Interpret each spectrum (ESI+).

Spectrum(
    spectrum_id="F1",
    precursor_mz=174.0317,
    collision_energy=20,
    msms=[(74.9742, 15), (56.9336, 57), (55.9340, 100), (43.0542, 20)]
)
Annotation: Tentative composition C5H8N3O2S+. Much of the strong signal is not assigned to this ion. Retention 23.5 min.

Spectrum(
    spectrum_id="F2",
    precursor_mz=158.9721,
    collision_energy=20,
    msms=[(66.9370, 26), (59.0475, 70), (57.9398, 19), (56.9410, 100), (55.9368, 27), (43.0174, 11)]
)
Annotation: Reads as inorganic or metal-containing ion. This scan alone may not settle the call. (p = 0.78). Retention 23.5 min.

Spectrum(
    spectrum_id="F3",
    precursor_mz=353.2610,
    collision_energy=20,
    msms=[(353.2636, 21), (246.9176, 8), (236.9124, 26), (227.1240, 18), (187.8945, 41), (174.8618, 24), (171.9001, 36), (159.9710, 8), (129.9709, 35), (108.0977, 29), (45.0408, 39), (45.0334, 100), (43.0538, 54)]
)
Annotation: Fragments with one fitting formula: 45.0334 C2H5O+, 43.0538 C3H7+. No formula scored well. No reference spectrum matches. Retention 23.5 min.

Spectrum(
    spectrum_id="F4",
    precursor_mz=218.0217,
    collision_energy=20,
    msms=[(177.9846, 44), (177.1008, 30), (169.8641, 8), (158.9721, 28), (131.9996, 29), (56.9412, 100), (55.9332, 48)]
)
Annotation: Reads as inorganic or metal-containing ion. (p = 0.65). Retention 23.5 min.

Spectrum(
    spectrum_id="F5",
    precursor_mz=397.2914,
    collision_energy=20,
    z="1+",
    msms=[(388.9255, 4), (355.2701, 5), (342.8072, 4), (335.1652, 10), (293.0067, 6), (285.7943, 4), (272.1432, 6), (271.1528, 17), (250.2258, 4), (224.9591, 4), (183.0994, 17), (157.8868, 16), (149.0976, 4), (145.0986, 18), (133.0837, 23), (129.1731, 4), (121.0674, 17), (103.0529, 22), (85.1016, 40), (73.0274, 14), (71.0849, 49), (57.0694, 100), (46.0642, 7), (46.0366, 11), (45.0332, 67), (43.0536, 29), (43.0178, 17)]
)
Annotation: Tentative composition C23H41O5+. (p = 0.81). Retention 23.5 min.
Peak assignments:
  271.1528: C14H23O5+
  183.0994: C10H15O3+
  103.0529: C8H7+
  85.1016: C6H13+
  73.0274: C3H5O2+
  71.0849: C5H11+
  57.0694: C4H9+
  45.0332: C2H5O+
  43.0536: C3H7+
  43.0178: C2H3O+

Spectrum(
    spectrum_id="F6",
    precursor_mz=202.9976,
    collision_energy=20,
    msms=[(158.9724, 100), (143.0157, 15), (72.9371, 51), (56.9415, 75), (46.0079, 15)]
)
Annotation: Reads as inorganic or metal-containing ion. (p = 0.80). Retention 23.5 min.

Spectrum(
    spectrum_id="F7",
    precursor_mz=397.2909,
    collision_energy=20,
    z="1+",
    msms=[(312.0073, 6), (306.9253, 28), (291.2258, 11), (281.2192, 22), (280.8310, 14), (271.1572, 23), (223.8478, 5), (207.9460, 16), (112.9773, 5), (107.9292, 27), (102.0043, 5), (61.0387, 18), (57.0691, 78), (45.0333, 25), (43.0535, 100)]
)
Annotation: Tentative composition C23H41O5+. This scan alone may not settle the call. (p = 0.80). Retention 23.5 min.
Peak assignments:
  57.0691: C4H9+
  45.0333: C2H5O+
  43.0535: C3H7+

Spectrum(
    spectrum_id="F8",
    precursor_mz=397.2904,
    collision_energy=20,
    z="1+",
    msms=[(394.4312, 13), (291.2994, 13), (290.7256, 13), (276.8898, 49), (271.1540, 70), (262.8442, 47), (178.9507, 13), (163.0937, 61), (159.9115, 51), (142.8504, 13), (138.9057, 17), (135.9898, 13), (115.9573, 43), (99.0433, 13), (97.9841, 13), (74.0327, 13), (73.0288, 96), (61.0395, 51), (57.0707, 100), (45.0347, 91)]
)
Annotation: Tentative composition C23H41O5+. This scan alone may not settle the call. Much of the strong signal is not assigned to this ion. Retention 23.5 min.

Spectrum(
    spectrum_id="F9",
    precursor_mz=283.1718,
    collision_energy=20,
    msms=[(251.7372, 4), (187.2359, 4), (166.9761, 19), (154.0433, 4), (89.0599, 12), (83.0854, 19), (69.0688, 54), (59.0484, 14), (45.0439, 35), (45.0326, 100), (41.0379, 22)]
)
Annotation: C12H27O7+; most likely C12H26O7 as [M+H]+. No structure assigned. This scan alone may not settle the call. (p = 0.74). Retention 23.5 min.
Peak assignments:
  89.0599: C4H9O2+
  83.0854: C6H11+
  69.0688: C5H9+
  59.0484: C3H7O+
  45.0326: C2H5O+
  41.0379: C3H5+
Chance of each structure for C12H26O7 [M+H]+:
  Hexaethylene glycol, OCCOCCOCCOCCOCCOCCO, p=0.35
  something else, p=0.65

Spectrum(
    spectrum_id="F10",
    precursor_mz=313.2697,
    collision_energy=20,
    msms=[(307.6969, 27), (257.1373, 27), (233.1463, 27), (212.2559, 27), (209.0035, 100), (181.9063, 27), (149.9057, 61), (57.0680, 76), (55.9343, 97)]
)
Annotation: Tentative composition C19H37O3+. This scan alone may not settle the call. Much of the strong signal is not assigned to this ion. Retention 23.5 min.

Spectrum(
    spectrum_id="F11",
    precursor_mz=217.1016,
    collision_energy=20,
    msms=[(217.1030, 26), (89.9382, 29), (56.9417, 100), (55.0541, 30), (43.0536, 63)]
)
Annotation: Reads as inorganic or metal-containing ion. This scan alone may not settle the call. (p = 0.78). Retention 23.5 min.

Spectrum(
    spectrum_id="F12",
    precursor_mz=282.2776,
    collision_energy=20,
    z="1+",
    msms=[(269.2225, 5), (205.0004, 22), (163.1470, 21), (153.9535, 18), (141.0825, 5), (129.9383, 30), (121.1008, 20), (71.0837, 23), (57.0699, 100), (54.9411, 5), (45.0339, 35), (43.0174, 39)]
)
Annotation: Tentative composition C18H36NO+. This scan alone may not settle the call. (p = 0.89). Retention 23.5 min.
Peak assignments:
  121.1008: C9H13+
  57.0699: C4H9+
  45.0339: C2H5O+
  43.0174: C2H3O+

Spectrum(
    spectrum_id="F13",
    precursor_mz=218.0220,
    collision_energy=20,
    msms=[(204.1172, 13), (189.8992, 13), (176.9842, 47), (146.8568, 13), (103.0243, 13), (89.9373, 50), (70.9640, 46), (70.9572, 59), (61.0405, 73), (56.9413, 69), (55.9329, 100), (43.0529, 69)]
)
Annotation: Reads as inorganic or metal-containing ion. (p = 0.65). Retention 23.5 min.

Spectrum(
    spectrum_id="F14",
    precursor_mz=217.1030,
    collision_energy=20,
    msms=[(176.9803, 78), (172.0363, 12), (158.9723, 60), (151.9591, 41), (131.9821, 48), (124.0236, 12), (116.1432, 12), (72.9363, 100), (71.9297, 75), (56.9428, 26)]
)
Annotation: Reads as inorganic or metal-containing ion. This scan alone may not settle the call. (p = 0.78). Retention 23.5 min.

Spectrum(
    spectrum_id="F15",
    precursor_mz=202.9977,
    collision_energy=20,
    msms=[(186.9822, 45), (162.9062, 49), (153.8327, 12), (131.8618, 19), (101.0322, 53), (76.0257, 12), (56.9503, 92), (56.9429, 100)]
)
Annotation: Reads as inorganic or metal-containing ion. (p = 0.65). Retention 23.5 min.

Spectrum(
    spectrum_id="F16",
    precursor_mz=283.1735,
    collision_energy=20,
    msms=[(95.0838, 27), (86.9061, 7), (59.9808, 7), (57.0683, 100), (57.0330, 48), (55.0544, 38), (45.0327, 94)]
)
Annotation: Fragments with one fitting formula: 57.0330 C3H5O+, 45.0327 C2H5O+. No formula scored well. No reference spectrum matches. Retention 23.5 min.

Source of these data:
Organism: Homo sapiens
MS platform: Bruker TIMS tof MS
Sample metadata: material: urine; extract: FASP residue (concentrate); chromatography: Reversed phase; Bruker Intensity Solo 1.8 C18-2 (2.1 × 100 mm 1.8 μm 90 Å)
Study: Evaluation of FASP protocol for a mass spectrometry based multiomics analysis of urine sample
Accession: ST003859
